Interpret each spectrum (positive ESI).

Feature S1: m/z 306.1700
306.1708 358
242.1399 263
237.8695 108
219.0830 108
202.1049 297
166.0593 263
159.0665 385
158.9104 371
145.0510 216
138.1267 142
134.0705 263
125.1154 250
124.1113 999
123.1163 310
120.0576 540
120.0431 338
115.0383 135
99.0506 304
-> Likely formula C17H23NO4 ([M+H]+, ion C17H24NO4+). This scan alone may not settle the call. RT 3.3 min.
Assigned peaks: 115.0383: C5H7O3+ | 120.0431: C7H6NO+ | 123.1163: C9H15+ | 124.1113: C8H14N+ | 138.1267: C9H16N+ | 202.1049: C9H16NO4+ | 242.1399: C12H20NO4+ | 306.1708: C17H24NO4+ precursor
Possible structures for C17H23NO4 [M+H]+ (probability): COc1cc(OC)cc(C(=O)OC2CC3CCC(C2)N3C)c1 (10%) | Convolvamine, COc1ccc(C(=O)OC2CC3CCC(C2)N3C)cc1OC (10%) | other (80%)

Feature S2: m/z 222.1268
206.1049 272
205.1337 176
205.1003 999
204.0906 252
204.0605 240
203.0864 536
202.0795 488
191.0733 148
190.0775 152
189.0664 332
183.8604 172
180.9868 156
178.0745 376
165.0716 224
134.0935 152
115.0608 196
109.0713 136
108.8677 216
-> The ion is C16H16N+. Much of the strong signal is not assigned to this ion. RT 3.4 min.

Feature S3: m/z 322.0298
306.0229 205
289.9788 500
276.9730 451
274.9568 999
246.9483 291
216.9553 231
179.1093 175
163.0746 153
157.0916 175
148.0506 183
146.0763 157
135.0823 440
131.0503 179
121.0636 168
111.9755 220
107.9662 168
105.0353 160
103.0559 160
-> The ion is C12H13BrN5O+. This scan alone may not settle the call. Much of the strong signal is not assigned to this ion. RT 3.6 min.

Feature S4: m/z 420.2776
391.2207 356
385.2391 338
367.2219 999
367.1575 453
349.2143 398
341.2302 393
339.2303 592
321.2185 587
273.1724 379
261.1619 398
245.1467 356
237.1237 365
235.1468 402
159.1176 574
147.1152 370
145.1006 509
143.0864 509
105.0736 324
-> Tentative composition C24H38NO5+. RT 4.4 min.
Assigned peaks: 143.0864: C11H11+ | 145.1006: C11H13+ | 147.1152: C11H15+ | 159.1176: C12H15+ | 321.2185: C23H29O+ | 339.2303: C23H31O2+ | 341.2302: C19H33O5+ | 349.2143: C24H29O2+ | 367.2219: C24H31O3+ | 385.2391: C24H33O4+

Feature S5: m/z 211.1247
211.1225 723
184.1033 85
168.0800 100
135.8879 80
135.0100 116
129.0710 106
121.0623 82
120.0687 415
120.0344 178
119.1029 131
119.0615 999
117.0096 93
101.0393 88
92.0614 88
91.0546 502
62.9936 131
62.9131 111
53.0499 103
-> Tentative composition C14H15N2+. RT 3.2 min.
Assigned peaks: 91.0546: C7H7+ | 101.0393: C8H5+ | 119.0615: C7H7N2+ | 129.0710: C10H9+ | 168.0800: C12H10N+ | 211.1225: C14H15N2+ precursor
Possible structures for C14H14N2 [M+H]+ (probability): bis(3-methylphenyl)diazene, Cc1cccc(N=Nc2cccc(C)c2)c1 (11%) | other (89%)

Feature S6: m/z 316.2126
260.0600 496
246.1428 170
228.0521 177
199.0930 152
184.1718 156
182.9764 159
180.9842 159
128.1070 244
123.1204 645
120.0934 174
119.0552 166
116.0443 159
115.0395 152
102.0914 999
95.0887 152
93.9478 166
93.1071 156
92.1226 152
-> Tentative composition C16H30NO5+. This scan alone may not settle the call. Much of the strong signal is not assigned to this ion. RT 3.0 min.

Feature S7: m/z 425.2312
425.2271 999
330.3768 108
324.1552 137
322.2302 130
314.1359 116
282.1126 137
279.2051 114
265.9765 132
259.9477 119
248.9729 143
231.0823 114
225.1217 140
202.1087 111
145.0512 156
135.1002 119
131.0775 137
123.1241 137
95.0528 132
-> The ion is C24H34NaO5+. Another ion of the same compound would help confirm this. Much of the strong signal is not assigned to this ion. RT 4.4 min.

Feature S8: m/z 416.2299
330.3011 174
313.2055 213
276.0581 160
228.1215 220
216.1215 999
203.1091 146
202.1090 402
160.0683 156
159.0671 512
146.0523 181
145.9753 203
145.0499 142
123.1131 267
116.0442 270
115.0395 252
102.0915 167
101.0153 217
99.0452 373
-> Likely formula C20H33NO8 ([M+H]+, ion C20H34NO8+). This scan alone may not settle the call. RT 3.1 min.
Assigned peaks: 99.0452: C5H7O2+ | 102.0915: C5H12NO+ | 115.0395: C5H7O3+ | 145.0499: C6H9O4+ | 202.1090: C9H16NO4+ | 216.1215: C10H18NO4+ | 228.1215: C11H18NO4+
Possible structures for C20H33NO8 [M+H]+ (probability): COC(=O)CCC(=O)OCCN1C(C)(C)CC(OC(=O)CCC(=O)O)CC1(C)C (in silico) (14%) | other (86%)

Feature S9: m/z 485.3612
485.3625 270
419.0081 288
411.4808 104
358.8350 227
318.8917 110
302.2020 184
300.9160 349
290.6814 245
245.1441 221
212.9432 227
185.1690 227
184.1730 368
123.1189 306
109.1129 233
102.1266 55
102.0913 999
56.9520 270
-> Tentative composition C26H49N2O6+. This scan alone may not settle the call. Much of the strong signal is not assigned to this ion. RT 2.8 min.

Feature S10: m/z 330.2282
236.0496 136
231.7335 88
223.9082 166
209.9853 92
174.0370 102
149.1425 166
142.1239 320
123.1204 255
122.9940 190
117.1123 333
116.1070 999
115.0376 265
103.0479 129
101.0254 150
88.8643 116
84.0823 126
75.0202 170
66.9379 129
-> The ion is C17H32NO5+. This scan alone may not settle the call. RT 3.1 min.

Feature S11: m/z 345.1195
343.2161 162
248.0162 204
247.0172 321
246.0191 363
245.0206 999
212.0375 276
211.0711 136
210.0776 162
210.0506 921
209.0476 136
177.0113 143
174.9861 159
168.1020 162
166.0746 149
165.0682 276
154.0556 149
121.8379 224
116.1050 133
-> Tentatively Clorotepine, CN1CCN(C2Cc3ccccc3Sc3ccc(Cl)cc32)CC1 (C19H21ClN2S, [M+H]+). Much of the strong signal is not assigned to this ion. RT 4.5 min.

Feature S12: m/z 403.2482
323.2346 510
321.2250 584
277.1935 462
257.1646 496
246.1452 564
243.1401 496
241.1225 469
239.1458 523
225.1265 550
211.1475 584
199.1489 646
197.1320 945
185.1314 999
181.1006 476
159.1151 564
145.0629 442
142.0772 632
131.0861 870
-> Tentative composition C24H35O5+. RT 4.3 min.
Assigned peaks: 131.0861: C10H11+ | 145.0629: C10H9O+ | 159.1151: C12H15+ | 181.1006: C14H13+ | 185.1314: C14H17+ | 197.1320: C15H17+ | 199.1489: C15H19+ | 211.1475: C16H19+ | 225.1265: C16H17O+ | 241.1225: C16H17O2+ | 243.1401: C16H19O2+ | 277.1935: C21H25+ | 323.2346: C23H31O+

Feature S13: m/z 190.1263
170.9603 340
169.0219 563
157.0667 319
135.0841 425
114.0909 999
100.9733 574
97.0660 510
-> Likely formula C9H19NOS ([M+H]+, ion C9H20NOS+). RT 2.2 min.
Assigned peaks: 97.0660: C6H9O+ | 114.0909: C6H12NO+ | 135.0841: C6H15OS+
Possible structures for C9H19NOS [M+H]+ (probability): EPTC, CCCN(CCC)C(=O)SCC (18%) | other (82%)

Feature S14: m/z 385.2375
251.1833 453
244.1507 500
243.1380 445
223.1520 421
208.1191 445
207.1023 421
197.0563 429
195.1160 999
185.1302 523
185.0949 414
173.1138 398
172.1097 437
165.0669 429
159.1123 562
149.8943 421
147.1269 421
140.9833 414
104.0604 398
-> Tentative composition C24H33O4+. This scan alone may not settle the call. Much of the strong signal is not assigned to this ion. RT 4.4 min.

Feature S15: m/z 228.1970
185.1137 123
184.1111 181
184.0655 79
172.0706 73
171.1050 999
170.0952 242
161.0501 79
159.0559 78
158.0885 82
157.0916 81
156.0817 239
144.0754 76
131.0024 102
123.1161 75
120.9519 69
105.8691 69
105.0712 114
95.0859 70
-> Tentative composition C13H26NO2+. This scan alone may not settle the call. Much of the strong signal is not assigned to this ion. RT 4.7 min.

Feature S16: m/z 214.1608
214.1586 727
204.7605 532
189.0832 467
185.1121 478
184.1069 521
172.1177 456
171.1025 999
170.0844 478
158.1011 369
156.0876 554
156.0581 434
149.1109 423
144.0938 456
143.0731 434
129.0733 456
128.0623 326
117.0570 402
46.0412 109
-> Tentative composition C15H20N+. This scan alone may not settle the call. Much of the strong signal is not assigned to this ion. RT 4.5 min.

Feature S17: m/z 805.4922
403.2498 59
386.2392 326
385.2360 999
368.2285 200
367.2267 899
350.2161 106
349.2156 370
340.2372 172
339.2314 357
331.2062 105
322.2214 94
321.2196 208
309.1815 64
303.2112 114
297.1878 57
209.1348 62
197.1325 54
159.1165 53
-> Tentative composition C48H69O10+. Another ion of the same compound would help confirm this. RT 4.4 min.
Assigned peaks: 159.1165: C12H15+ | 197.1325: C15H17+ | 297.1878: C13H29O7+ | 303.2112: C23H27+ | 309.1815: C21H25O2+ | 321.2196: C23H29O+ | 331.2062: C24H27O+ | 339.2314: C23H31O2+ | 349.2156: C24H29O2+ | 367.2267: C24H31O3+ | 385.2360: C24H33O4+ | 403.2498: C24H35O5+

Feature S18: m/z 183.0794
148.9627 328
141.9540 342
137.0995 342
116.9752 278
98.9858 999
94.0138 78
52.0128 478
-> Tentative composition C6H16O4P+. This scan alone may not settle the call. Much of the strong signal is not assigned to this ion. RT 3.6 min.

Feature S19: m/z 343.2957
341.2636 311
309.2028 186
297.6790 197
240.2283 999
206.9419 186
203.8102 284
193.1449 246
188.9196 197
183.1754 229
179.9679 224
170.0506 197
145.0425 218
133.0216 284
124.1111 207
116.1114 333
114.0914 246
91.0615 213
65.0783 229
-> Tentative composition C19H39N2O3+. Much of the strong signal is not assigned to this ion. RT 4.7 min.

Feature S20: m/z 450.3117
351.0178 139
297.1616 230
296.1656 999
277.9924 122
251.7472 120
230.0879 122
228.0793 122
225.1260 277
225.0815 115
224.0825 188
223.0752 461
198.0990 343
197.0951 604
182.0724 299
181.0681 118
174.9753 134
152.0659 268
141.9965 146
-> Tentatively Snc 80, C=CCN1CC(C)N(C(c2ccc(C(=O)N(CC)CC)cc2)c2cccc(OC)c2)CC1C (C28H39N3O2, [M+H]+). Class: Benzene and substituted derivatives. RT 4.3 min.
Assigned peaks: 197.0951: C14H13O+ | 223.0752: C15H11O2+ | 224.0825: C13H10N3O+ | 225.1260: C16H17O+ | 228.0793: C17H10N+ | 296.1656: C19H22NO2+ | 297.1616: C18H21N2O2+
Possible structures for C28H39N3O2 [M+H]+ (probability): Snc 80, C=CCN1CC(C)N(C(c2ccc(C(=O)N(CC)CC)cc2)c2cccc(OC)c2)CC1C (58%) | C=CCN1CC(C)N(C(c2ccc(C(=O)NC(C)(C)C)cc2)c2cccc(OC)c2)CC1C (3%) | other (39%)

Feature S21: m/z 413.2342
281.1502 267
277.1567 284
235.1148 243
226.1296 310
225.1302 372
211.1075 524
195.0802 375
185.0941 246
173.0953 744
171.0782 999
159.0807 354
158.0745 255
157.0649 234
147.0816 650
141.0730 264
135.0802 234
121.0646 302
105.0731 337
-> Likely formula C25H32O5 ([M+H]+, ion C25H33O5+). RT 4.8 min.

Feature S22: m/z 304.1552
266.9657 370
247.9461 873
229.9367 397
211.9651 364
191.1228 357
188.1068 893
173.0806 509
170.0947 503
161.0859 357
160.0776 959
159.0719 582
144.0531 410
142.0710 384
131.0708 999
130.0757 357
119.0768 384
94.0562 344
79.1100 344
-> Tentative composition C17H22NO4+. Much of the strong signal is not assigned to this ion. RT 4.3 min.

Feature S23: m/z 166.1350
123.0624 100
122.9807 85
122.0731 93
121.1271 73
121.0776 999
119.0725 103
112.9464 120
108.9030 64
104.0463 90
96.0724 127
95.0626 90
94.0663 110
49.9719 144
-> Likely formula C9H15N3 ([M+H]+, ion C9H16N3+). Much of the strong signal is not assigned to this ion. RT 3.2 min.

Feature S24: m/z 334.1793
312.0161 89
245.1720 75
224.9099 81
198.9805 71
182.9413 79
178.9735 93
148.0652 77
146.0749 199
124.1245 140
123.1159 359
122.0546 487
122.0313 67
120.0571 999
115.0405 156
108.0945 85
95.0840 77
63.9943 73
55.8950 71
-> Likely formula C20H25NO2 ([M+Na]+, ion C20H25NNaO2+). Another ion of the same compound would help confirm this. RT 3.2 min.

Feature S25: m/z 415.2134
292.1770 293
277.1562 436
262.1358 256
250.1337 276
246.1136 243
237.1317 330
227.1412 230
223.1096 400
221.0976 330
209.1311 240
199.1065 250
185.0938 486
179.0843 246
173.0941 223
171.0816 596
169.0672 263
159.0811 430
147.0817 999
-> Tentative composition C24H31O6+. RT 4.8 min.
Assigned peaks: 147.0817: C10H11O+ | 159.0811: C11H11O+ | 171.0816: C12H11O+ | 173.0941: C12H13O+ | 179.0843: C14H11+ | 185.0938: C13H13O+ | 209.1311: C16H17+ | 221.0976: C16H13O+ | 223.1096: C16H15O+ | 227.1412: C16H19O+ | 237.1317: C10H21O6+ | 277.1562: C20H21O+
Possible structures (probability): CCOC(=O)OC1(C(=O)CO)CCC2C3CCC4=CC(=O)C=CC4(C)C3C(O)CC21C as [M+H-H2O]+ (14%) | CC1(C)OC2CC3C4CCC5=CC(=O)C=CC5(C)C4C(O)CC3(C)C2(C(=O)C=O)O1 as [M+H]+ (11%) | CCOC(=O)OCC(=O)C1(O)CCC2C3CCC4=CC(=O)C=CC4(C)C3C(O)CC21C as [M+H-H2O]+ (6%) | CC1(C)OC2C=C3C4CCC5=CC(=O)C=CC5(C)C4C(O)CC3(C)C2(C(=O)CO)O1 as [M+H]+ (5%) | CC(=O)OC1(C(=O)C(C)=O)CCC2C3CCC4=CC(=O)C=CC4(C)C3C(O)CC21C as [M+H]+ (4%) | other (60%)

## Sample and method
Instrument: maXis
Study design: A library of known pharmacologically active compounds was pooled by plate row and analysed by LC-MS/MS to build reference spectra for a spectral library. Each run holds a pool of compounds from one library stock plate, with no biological comparison.
Sample: run type: standard; dose: 10 µM; extract: methanol
Study: NIH Pharmacologically Active Library
Repository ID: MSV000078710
